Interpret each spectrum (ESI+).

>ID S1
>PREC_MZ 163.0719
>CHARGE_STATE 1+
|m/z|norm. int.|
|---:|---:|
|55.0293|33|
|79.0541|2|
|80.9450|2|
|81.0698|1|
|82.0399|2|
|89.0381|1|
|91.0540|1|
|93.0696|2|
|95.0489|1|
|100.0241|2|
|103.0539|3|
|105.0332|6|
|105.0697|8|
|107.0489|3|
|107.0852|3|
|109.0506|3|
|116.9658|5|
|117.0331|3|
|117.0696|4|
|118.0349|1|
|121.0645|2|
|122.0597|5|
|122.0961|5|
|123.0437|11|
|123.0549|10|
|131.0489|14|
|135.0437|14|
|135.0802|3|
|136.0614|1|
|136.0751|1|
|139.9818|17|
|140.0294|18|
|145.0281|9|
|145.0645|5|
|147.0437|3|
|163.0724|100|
Fragments with one fitting formula: 123.0549 C6H7N2O+, 122.0597 C7H8NO+, 121.0645 C8H9O+, 109.0506 C4H5N4+, 107.0852 C8H11+, 107.0489 C7H7O+, 93.0696 C7H9+, 79.0541 C6H7+, 55.0293 C2H3N2+. Retention 264 s.

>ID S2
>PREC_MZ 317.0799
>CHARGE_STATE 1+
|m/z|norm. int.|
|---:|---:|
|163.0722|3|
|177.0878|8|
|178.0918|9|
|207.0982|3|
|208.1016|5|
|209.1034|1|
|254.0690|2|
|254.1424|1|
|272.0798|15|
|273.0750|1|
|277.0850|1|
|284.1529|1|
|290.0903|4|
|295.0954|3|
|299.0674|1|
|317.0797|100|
Ion formula probably C20H13O4+. This ion alone may not settle the call. Retention 261 s.

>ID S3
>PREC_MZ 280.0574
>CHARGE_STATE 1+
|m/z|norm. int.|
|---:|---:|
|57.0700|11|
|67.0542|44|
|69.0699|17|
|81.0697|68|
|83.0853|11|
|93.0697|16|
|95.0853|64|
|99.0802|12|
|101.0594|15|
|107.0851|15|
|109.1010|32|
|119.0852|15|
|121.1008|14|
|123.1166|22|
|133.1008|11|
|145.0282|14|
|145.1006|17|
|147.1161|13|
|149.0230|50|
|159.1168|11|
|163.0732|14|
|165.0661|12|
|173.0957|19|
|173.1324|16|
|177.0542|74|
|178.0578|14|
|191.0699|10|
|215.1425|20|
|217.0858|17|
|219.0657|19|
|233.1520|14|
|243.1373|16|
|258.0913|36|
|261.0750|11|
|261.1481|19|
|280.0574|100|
The ion is C14H11NNaO4+. This ion alone may not settle the call. Retention 256 s.

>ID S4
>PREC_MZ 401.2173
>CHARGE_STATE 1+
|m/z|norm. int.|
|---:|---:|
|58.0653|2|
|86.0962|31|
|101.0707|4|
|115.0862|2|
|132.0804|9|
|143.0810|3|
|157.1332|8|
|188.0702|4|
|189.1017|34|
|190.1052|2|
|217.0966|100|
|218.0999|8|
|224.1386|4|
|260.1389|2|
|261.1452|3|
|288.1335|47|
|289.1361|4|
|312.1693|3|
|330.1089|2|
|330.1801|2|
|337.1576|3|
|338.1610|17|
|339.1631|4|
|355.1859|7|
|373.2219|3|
[M+H]+ of C21H28N4O4; a weak lead is CC(C)CC1NC(=O)C(C)NC(=O)CNC(=O)C(=Cc2ccccc2)N(C)C1=O or something close to it. Retention 258 s.
Assigned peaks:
  338.1610 C20H22N2O3+•
  288.1335 C15H18N3O3+
  224.1386 C11H18N3O2+
  217.0966 C12H13N2O2+
  189.1017 C11H13N2O+
  157.1332 C8H17N2O+
  132.0804 C9H10N+
  86.0962 C5H12N+
Possible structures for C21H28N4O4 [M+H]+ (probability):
  CC(C)CC1NC(=O)C(C)NC(=O)CNC(=O)C(=Cc2ccccc2)N(C)C1=O: 0.22
  CCC(C)C1NC(=O)C(C)NC(=O)CNC(=O)C(=Cc2ccccc2)N(C)C1=O (in silico): 0.03
  none of these: 0.75

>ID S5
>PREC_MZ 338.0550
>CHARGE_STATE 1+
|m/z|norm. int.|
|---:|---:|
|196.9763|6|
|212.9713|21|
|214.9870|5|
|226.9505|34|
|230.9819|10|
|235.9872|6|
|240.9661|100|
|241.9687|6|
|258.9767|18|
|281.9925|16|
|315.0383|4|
Reads as inorganic or metal-containing ion. Retention 267 s.

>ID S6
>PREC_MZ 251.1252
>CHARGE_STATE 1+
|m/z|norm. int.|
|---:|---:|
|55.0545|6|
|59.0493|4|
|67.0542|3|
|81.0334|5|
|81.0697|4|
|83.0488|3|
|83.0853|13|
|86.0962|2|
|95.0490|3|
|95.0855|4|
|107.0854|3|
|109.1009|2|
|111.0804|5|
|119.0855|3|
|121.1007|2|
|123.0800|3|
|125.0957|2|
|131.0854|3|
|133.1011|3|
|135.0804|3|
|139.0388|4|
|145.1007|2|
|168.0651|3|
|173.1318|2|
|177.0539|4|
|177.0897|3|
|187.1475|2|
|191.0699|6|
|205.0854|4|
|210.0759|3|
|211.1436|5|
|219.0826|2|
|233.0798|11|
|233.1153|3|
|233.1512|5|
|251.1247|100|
Losses from the precursor: H2O to 233.1153. Fragments with one fitting formula: 173.1318 C13H17+, 125.0957 C8H13O+, 123.0800 C8H11O+, 121.1007 C9H13+, 111.0804 C7H11O+, 109.1009 C8H13+, 107.0854 C8H11+, 95.0855 C7H11+, 95.0490 C6H7O+, 86.0962 C5H12N+, 83.0853 C6H11+, 83.0488 C5H7O+, 81.0697 C6H9+, 81.0334 C5H5O+, 67.0542 C5H7+, 59.0493 C3H7O+, 55.0545 C4H7+. Possible markers: 86.0962 (leucine or isoleucine immonium). Retention 256 s.

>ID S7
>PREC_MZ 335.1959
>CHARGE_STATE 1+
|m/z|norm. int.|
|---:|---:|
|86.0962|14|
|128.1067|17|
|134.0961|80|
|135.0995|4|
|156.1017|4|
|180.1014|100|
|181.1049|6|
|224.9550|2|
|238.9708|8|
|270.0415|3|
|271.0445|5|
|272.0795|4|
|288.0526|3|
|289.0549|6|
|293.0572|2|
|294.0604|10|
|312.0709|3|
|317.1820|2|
The ion is C18H27N2O4+. This scan alone may not settle the call. Retention 266 s.
Assigned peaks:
  180.1014 C10H14NO2+
  156.1017 C8H14NO2+
  134.0961 C9H12N+
  128.1067 C7H14NO+
  86.0962 C5H12N+

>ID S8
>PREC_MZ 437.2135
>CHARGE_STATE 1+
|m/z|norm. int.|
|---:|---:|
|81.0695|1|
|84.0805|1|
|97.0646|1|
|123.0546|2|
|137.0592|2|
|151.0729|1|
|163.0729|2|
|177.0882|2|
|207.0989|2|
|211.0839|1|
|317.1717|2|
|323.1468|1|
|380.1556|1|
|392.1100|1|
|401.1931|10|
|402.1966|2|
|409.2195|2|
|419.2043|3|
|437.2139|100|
[M+Na]+ of C22H30N4O4; a weak lead is Tentoxin, CC(C)CC1NC(=O)C(C)N(C)C(=O)CNC(=O)C(=Cc2ccccc2)N(C)C1=O or something close to it. This scan alone may not settle the call. Retention 266 s.
Assigned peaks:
  437.2139 C22H30N4NaO4+ precursor
  419.2043 C22H28N4NaO3+ (loss of H2O)
  409.2195 C21H30N4NaO3+ (loss of CO)
  323.1468 C16H20N4NaO2+
  317.1717 C17H26NaO4+
  211.0839 C11H12N2NaO+
  207.0989 C10H16NaO3+
  177.0882 C9H14NaO2+
  163.0729 C8H12NaO2+
  151.0729 C7H12NaO2+
  137.0592 C8H9O2+
  123.0546 C6H7N2O+
  97.0646 C6H9O+
  84.0805 C5H10N+
  81.0695 C6H9+
Possible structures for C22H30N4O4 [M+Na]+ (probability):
  Tentoxin, CC(C)CC1NC(=O)C(C)N(C)C(=O)CNC(=O)C(=Cc2ccccc2)N(C)C1=O: 0.68
  none of these: 0.32

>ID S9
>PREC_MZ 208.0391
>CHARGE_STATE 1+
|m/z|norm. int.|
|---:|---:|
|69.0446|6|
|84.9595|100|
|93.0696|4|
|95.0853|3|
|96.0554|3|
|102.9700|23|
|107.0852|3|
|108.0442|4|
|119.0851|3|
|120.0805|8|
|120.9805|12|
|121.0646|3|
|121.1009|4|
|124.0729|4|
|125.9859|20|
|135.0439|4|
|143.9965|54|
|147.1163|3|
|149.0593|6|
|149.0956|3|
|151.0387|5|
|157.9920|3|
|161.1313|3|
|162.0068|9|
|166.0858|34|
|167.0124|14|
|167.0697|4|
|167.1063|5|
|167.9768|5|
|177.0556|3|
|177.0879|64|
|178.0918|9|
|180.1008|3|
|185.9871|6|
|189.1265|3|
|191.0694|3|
Fragments with one fitting formula: 69.0446 C3H5N2+. Retention 259 s.

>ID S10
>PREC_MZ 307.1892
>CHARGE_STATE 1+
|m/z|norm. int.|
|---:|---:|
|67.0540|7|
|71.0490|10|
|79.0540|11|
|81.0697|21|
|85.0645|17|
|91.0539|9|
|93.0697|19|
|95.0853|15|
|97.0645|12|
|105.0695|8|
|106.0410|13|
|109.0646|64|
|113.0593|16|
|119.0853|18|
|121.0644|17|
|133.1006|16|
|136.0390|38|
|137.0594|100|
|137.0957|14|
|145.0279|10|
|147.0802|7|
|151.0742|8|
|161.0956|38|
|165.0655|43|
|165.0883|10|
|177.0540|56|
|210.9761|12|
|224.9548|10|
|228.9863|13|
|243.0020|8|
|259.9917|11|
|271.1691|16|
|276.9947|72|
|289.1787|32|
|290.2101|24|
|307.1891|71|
Ion formula probably C18H27O4+. Retention 256 s.
Assigned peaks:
  307.1891 C18H27O4+ precursor
  289.1787 C18H25O3+ (loss of H2O)
  271.1691 C18H23O2+ (loss of 2 H2O)
  177.0540 C10H9O3+
  161.0956 C11H13O+
  151.0742 C9H11O2+
  147.0802 C10H11O+
  145.0279 C9H5O2+
  137.0957 C9H13O+
  137.0594 C8H9O2+
  133.1006 C10H13+
  121.0644 C8H9O+
  119.0853 C9H11+
  113.0593 C6H9O2+
  109.0646 C7H9O+
  106.0410 C7H6O+•
  105.0695 C8H9+
  97.0645 C6H9O+
  95.0853 C7H11+
  93.0697 C7H9+
  91.0539 C7H7+
  85.0645 C5H9O+
  81.0697 C6H9+
  79.0540 C6H7+
  71.0490 C4H7O+
  67.0540 C5H7+

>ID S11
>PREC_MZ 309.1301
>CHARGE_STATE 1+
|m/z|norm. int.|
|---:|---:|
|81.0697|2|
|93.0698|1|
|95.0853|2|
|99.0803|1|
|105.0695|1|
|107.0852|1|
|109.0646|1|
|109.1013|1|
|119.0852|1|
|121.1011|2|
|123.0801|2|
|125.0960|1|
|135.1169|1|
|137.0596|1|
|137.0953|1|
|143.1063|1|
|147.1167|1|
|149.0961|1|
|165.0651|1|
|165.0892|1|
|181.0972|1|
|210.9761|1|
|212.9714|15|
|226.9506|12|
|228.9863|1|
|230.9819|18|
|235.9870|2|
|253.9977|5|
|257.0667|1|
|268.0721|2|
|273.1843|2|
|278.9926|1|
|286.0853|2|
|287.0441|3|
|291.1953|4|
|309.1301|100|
Ion formula probably C14H22NaO6+. This scan alone may not settle the call. Retention 268 s.

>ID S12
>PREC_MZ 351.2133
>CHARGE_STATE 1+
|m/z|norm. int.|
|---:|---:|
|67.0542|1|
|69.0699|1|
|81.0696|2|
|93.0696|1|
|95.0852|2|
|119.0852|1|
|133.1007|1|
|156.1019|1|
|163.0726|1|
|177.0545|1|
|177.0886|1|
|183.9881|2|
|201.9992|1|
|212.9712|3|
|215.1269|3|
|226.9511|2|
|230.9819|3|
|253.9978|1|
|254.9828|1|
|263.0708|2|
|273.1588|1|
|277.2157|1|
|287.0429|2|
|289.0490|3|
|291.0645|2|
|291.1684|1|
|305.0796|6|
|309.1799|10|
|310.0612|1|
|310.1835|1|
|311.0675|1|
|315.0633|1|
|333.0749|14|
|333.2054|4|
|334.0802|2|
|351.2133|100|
Ion formula probably C18H32NaO5+. This scan alone may not settle the call. Retention 265 s.

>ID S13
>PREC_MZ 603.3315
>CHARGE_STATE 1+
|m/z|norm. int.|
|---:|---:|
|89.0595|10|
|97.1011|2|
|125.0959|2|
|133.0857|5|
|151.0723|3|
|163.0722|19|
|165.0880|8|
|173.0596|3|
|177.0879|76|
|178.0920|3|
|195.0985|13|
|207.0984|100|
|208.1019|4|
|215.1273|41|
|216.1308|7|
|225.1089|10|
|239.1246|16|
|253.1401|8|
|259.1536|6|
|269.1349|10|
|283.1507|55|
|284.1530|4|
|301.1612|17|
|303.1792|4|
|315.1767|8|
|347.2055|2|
Fragments with one fitting formula: 133.0857 C6H13O3+, 89.0595 C4H9O2+. Retention 259 s.

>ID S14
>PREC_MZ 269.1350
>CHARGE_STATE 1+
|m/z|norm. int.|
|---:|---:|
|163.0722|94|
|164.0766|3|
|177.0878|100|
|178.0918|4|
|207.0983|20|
Formula candidates: C12H22NaO5+ (score 0.09, explains 84%). Retention 262 s.

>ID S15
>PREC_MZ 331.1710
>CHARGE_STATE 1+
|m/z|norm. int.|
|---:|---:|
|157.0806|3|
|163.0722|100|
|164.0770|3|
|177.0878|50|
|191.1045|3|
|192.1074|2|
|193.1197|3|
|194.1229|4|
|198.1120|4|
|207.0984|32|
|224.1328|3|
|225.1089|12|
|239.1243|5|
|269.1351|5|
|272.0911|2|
Ion formula probably C12H23N6O5+. Retention 262 s.
Assigned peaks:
  269.1351 C10H17N6O3+ (loss of C2H6O2)
  239.1243 C9H15N6O2+ (loss of C3H8O3)
  225.1089 C8H13N6O2+
  177.0878 C7H9N6+
  163.0722 C6H7N6+
Possible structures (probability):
  COCN(COC)c1nc(NC=O)nc(N(COC)COC)n1 as [M+H]+: 0.08
  COCN(CO)c1nc(N(CO)COC)nc(N(CO)COC)n1 as [M+H-H2O]+: 0.06
  COCN(CO)c1nc(N(CO)CO)nc(N(COC)COC)n1 as [M+H-H2O]+: 0.03
  none of these: 0.83

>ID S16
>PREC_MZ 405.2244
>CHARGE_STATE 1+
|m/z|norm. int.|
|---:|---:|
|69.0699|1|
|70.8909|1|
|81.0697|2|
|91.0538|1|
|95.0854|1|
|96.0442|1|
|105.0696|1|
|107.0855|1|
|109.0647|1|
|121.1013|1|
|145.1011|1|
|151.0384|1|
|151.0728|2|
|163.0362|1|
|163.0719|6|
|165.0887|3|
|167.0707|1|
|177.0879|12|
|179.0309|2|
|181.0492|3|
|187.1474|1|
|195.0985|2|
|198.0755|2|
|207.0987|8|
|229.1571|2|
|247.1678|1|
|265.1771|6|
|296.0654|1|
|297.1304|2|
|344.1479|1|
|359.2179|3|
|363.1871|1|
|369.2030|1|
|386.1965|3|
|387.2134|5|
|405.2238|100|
Losses from the precursor: H2O to 387.2134. Fragments with one fitting formula: 145.1011 C11H13+, 121.1013 C9H13+, 109.0647 C7H9O+, 107.0855 C8H11+, 105.0696 C8H9+, 96.0442 C5H6NO+, 95.0854 C7H11+, 91.0538 C7H7+, 81.0697 C6H9+, 69.0699 C5H9+. Formula candidates: C21H34NaO6+ (score 0.08, explains 74%). Retention 266 s.

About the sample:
Acquired on: Q Exactive
Run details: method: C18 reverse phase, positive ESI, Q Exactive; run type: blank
Data set: Chemical and Genetic Fungal Diversity
